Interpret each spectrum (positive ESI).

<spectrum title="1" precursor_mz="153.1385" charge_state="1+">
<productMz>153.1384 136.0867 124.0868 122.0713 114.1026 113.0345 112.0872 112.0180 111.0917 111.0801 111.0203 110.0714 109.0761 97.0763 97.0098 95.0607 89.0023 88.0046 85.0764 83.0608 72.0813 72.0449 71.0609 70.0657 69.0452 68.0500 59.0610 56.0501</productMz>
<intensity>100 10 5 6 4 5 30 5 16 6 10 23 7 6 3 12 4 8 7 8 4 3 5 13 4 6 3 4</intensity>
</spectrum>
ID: Composition C9H17N2+; not identified further. RT = 5.1 min

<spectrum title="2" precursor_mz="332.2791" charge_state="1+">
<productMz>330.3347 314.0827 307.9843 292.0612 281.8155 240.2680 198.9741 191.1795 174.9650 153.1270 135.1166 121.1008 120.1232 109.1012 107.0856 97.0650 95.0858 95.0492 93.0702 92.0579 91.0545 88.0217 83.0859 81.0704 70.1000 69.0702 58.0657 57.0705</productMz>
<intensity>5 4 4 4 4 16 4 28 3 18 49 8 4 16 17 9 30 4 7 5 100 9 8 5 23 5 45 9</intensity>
<label>"" "" "" "" "" "C16H34N+ loss of C2H4O4" "" "" "" "C10H17O+" "C10H15+" "C9H13+" "" "C8H13+" "C8H11+" "C6H9O+" "C7H11+" "" "C7H9+" "" "C7H7+" "" "C6H11+" "C6H9+" "" "C5H9+" "" "C4H9+"</label>
</spectrum>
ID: Tentative composition C18H38NO4+. This spectrum alone may not be enough to confirm it. RT = 5.0 min

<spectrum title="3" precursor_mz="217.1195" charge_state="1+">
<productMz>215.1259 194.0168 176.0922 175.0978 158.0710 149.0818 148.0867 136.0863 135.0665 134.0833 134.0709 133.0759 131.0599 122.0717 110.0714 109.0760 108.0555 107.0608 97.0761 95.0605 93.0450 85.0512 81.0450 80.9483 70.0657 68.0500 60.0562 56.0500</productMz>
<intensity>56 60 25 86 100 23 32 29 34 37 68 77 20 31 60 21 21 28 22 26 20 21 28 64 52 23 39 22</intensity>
<label>"" "" "C8H10N5+ loss of C2H3N" "C9H11N4+ loss of CH2N2" "C9H8N3+ loss of CH5N3" "C7H9N4+ loss of C3H4N2" "C8H10N3+ loss of C2H3N3" "C7H10N3+ loss of C3H3N3" "C6H7N4+ loss of C4H6N2" "C8H10N2+•" "C7H8N3+ loss of C3H5N3" "C8H9N2+ loss of C2H4N4" "C8H7N2+ loss of C2H6N4" "C6H8N3+ loss of C4H5N3" "C5H8N3+" "C6H9N2+" "C5H6N3+" "C6H7N2+" "C5H9N2+" "C5H7N2+" "C5H5N2+" "" "C4H5N2+" "" "C4H8N+" "C4H6N+" "" "C3H6N+"</label>
</spectrum>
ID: Tentative composition C10H13N6+. This spectrum alone may not be enough to confirm it. RT = 5.1 min

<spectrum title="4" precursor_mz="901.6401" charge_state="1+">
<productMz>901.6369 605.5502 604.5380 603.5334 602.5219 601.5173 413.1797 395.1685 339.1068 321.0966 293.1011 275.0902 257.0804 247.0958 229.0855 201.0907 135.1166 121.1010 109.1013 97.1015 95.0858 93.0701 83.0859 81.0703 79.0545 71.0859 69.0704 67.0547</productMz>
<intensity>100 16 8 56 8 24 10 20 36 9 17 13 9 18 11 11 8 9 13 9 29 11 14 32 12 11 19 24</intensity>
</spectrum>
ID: By mass alone: 135.1166 C10H15+, 121.1010 C9H13+, 109.1013 C8H13+, 97.1015 C7H13+, 95.0858 C7H11+, 93.0701 C7H9+, 83.0859 C6H11+, 81.0703 C6H9+, 79.0545 C6H7+, 71.0859 C5H11+, 69.0704 C5H9+, 67.0547 C5H7+. RT = 5.1 min

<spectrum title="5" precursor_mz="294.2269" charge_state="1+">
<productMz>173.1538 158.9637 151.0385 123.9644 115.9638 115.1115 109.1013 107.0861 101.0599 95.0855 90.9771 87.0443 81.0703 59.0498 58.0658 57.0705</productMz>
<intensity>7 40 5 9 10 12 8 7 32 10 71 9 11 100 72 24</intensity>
<label>"C10H21O2+" "" "" "" "" "C7H15O+" "C8H13+" "C8H11+" "C5H9O2+" "C7H11+" "" "C4H7O2+" "C6H9+" "C3H7O+" "" "C4H9+"</label>
</spectrum>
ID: Tentative composition C14H32NO5+. RT = 5.1 min

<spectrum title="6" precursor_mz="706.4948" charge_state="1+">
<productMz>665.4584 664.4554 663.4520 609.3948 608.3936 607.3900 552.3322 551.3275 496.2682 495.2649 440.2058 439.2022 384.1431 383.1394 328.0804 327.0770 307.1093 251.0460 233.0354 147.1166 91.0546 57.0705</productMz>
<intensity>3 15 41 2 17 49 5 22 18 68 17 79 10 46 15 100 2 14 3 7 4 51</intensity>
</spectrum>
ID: By mass alone: 147.1166 C11H15+, 57.0705 C4H9+. RT = 5.2 min

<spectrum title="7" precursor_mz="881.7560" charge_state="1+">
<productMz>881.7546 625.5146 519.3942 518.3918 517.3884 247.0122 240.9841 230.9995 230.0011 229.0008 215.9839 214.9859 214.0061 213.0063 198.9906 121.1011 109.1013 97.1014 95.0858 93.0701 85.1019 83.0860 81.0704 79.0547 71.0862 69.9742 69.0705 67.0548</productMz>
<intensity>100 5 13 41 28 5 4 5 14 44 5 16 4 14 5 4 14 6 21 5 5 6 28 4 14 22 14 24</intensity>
<label>"C55H102NaO6+ (precursor)" "C39H70NaO4+" "" "" "" "" "" "" "" "" "" "" "" "" "" "C9H13+" "C8H13+" "C7H13+" "C7H11+" "C7H9+" "C6H13+" "C6H11+" "C6H9+" "C6H7+" "C5H11+" "" "C5H9+" "C5H7+"</label>
</spectrum>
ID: Tentative composition C55H102NaO6+. RT = 5.1 min

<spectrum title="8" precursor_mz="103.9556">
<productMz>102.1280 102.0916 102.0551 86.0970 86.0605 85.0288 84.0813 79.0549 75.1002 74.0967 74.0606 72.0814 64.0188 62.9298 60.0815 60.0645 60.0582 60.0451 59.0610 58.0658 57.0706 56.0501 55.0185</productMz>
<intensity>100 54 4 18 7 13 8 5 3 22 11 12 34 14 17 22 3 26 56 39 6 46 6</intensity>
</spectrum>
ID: No annotation. RT = 5.0 min

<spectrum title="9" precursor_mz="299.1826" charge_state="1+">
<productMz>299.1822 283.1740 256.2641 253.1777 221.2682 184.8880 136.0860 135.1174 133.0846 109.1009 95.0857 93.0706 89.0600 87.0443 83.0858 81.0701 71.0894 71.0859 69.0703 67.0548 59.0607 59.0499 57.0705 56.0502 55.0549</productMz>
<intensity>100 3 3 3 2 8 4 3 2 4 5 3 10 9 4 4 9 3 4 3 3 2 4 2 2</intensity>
<label>"C14H28NaO5+ (precursor)" "" "" "C13H26NaO3+ loss of CH2O2" "" "" "" "C10H15+" "" "C8H13+" "C7H11+" "C7H9+" "C4H9O2+" "C4H7O2+" "C6H11+" "C6H9+" "" "C5H11+" "C5H9+" "C5H7+" "" "C3H7O+" "C4H9+" "" "C4H7+"</label>
</spectrum>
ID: Tentative composition C14H28NaO5+. RT = 5.0 min.
Ranked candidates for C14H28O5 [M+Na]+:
2,3,14-trihydroxytetradecanoic acid, O=C(O)C(O)C(O)CCCCCCCCCCCO 19%
something else 81%

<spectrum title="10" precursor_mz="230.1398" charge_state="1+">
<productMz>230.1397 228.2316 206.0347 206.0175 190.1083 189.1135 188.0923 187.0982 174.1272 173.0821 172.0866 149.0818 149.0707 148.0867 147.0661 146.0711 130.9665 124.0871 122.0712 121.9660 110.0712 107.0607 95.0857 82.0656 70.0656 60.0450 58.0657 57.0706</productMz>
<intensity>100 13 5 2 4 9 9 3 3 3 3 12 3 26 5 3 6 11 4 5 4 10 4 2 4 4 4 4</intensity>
<label>"C12H16N5+ (precursor)" "" "" "" "C9H12N5+ loss of C3H4" "C10H13N4+ loss of C2H3N" "C9H10N5+ loss of C3H6" "C10H11N4+ loss of C2H5N" "" "C9H9N4+ loss of C3H7N" "C10H10N3+ loss of C2H6N2" "C7H9N4+ loss of C5H7N" "" "C8H10N3+ loss of C4H6N2" "C7H7N4+ loss of C5H9N" "C8H8N3+ loss of C4H8N2" "" "C6H10N3+" "C6H8N3+" "" "C5H8N3+" "C6H7N2+" "C7H11+" "C5H8N+" "C4H8N+" "" "C3H8N+" "C4H9+"</label>
</spectrum>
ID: Composition C12H16N5+; not identified further. This scan alone may not settle the call. RT = 5.0 min

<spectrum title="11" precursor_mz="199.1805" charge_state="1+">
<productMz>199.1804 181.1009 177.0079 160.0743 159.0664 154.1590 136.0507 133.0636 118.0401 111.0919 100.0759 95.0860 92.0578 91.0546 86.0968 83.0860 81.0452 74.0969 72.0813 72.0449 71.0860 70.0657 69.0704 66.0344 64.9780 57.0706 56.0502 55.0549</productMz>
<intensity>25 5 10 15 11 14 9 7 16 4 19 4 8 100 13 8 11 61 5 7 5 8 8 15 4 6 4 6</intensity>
<label>"C11H23N2O+ (precursor)" "" "" "" "" "C10H20N+ loss of CH3NO" "" "" "" "" "C5H10NO+ loss of C6H13N" "C7H11+" "" "C7H7+" "C5H12N+" "C6H11+" "C4H5N2+" "C4H12N+" "C4H10N+" "C3H6NO+" "C5H11+" "C4H8N+" "C5H9+" "C4H4N+" "" "C4H9+" "C3H6N+" "C4H7+"</label>
</spectrum>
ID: Tentative composition C11H23N2O+. This spectrum alone may not be enough to confirm it. RT = 5.1 min.
Ranked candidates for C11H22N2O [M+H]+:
3-cyclohexyl-1,1-diethylurea, CCN(CC)C(=O)NC1CCCCC1 30%
3-(cyclopentylmethyl)-1,1-diethylurea, CCN(CC)C(=O)NCC1CCCC1 4%
something else 66%

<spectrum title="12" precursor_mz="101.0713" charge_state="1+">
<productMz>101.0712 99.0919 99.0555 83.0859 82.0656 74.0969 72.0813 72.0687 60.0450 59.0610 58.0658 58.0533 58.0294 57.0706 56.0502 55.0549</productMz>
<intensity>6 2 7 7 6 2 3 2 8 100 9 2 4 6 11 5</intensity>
<label>"C4H9N2O+ (precursor)" "" "" "" "" "" "" "" "C2H6NO+ loss of C2H3N" "C2H7N2+ loss of C2H2O" "C3H8N+ loss of HNCO" "" "C2H4NO+ loss of C2H5N" "" "C3H6N+ loss of CH3NO" ""</label>
</spectrum>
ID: C4H9N2O+; most likely C4H8N2O as [M+H]+. No structure assigned. RT = 5.1 min

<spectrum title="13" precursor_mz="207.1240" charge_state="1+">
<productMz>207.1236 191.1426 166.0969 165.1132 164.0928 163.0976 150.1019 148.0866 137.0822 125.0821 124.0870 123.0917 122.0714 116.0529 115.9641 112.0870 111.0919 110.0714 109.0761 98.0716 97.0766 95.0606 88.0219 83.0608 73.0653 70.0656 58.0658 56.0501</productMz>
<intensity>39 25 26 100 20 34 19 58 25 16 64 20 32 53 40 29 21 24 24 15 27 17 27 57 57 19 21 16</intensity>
<label>"C10H15N4O+ (precursor)" "" "C8H12N3O+ loss of C2H3N" "C8H13N4+ loss of C2H2O" "" "C8H11N4+ loss of C2H4O" "C8H12N3+ loss of C2H3NO" "C8H10N3+ loss of C2H5NO" "C6H9N4+ loss of C4H6O" "C5H9N4+ loss of C5H6O" "C6H10N3+ loss of C4H5NO" "C7H11N2+ loss of C3H4N2O" "C6H8N3+ loss of C4H7NO" "" "" "C5H10N3+ loss of C5H5NO" "C6H11N2+ loss of C4H4N2O" "C5H8N3+ loss of C5H7NO" "C6H9N2+ loss of C4H6N2O" "C4H8N3+" "C5H9N2+" "C5H7N2+" "" "C4H7N2+" "C4H9O+" "C4H8N+" "C3H8N+" "C3H6N+"</label>
</spectrum>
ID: Tentative composition C10H15N4O+. RT = 5.1 min

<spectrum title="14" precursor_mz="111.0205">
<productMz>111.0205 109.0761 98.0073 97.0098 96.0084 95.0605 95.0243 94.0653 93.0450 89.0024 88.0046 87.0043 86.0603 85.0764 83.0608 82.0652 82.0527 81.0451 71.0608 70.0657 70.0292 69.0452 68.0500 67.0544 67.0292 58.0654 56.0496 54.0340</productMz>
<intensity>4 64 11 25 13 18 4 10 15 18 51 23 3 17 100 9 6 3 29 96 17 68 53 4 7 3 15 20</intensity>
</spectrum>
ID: By mass alone: 96.0084 C4H2NO2+, 67.0292 C3H3N2+. RT = 5.1 min

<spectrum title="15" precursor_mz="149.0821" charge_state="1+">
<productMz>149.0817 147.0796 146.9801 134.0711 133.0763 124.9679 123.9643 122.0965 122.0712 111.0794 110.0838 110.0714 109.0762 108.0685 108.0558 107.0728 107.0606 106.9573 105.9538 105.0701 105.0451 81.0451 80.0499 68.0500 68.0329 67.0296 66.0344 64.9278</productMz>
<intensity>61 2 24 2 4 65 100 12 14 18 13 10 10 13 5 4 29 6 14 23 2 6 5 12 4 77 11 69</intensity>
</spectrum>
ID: Tentative composition C7H9N4+. RT = 5.1 min

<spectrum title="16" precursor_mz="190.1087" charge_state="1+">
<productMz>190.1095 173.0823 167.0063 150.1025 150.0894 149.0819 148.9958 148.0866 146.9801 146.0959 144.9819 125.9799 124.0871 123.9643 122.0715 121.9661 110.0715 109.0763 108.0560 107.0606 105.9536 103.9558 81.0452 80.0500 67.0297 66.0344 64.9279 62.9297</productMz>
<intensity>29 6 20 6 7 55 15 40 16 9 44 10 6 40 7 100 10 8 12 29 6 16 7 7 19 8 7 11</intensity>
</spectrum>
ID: Composition C9H12N5+; not identified further. This scan alone may not settle the call. Some main peaks are unassigned, so the spectrum may be mixed. RT = 5.0 min

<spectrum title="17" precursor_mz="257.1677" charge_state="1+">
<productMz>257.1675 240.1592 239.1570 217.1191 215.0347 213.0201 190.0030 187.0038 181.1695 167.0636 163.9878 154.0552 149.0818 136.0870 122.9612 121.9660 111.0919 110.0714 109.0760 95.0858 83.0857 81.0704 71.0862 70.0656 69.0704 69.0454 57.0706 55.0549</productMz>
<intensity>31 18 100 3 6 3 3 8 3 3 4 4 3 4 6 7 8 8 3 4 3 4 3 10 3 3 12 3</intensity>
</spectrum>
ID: Mass differences fit H2O to 239.1570. Formula candidates: C13H25N2OS+ (score 0.84, explains 55%). Top candidate: [M+H]+ of C13H24N2OS. Assuming C13H25N2OS+: fragments: 239.1570 C13H23N2S+, 111.0919 C6H11N2+, 95.0858 C7H11+, 70.0656 C4H8N+, 57.0706 C4H9+. RT = 5.1 min

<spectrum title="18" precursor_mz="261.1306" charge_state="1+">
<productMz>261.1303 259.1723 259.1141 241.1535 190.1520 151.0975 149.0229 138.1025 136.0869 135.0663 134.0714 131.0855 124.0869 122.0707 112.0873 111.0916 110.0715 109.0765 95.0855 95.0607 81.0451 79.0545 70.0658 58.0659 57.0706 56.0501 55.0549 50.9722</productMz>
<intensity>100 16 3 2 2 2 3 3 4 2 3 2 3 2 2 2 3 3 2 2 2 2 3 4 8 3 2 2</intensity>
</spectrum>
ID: By mass alone: 138.1025 C7H12N3+, 136.0869 C7H10N3+, 131.0855 C10H11+, 124.0869 C6H10N3+, 122.0707 C6H8N3+, 111.0916 C6H11N2+, 95.0855 C7H11+, 95.0607 C5H7N2+, 79.0545 C6H7+, 58.0659 C3H8N+, 57.0706 C4H9+, 56.0501 C3H6N+, 55.0549 C4H7+. RT = 5.1 min

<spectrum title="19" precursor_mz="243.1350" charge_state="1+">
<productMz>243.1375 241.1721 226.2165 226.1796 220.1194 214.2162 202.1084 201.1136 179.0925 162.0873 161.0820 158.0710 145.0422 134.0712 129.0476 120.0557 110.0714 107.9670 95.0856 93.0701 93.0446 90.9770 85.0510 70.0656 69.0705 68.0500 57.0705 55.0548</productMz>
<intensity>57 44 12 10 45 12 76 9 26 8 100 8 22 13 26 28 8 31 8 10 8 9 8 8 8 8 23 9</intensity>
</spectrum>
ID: By mass alone: 158.0710 C9H8N3+, 134.0712 C7H8N3+, 95.0856 C7H11+, 93.0701 C7H9+, 93.0446 C5H5N2+, 70.0656 C4H8N+, 69.0705 C5H9+, 68.0500 C4H6N+, 57.0705 C4H9+, 55.0548 C4H7+. RT = 5.0 min

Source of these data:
MS platform: Q Exactive Plus
Study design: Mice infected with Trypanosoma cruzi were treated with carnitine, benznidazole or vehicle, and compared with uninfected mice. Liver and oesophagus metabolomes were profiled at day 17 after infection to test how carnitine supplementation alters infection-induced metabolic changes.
Run type: blank
Method: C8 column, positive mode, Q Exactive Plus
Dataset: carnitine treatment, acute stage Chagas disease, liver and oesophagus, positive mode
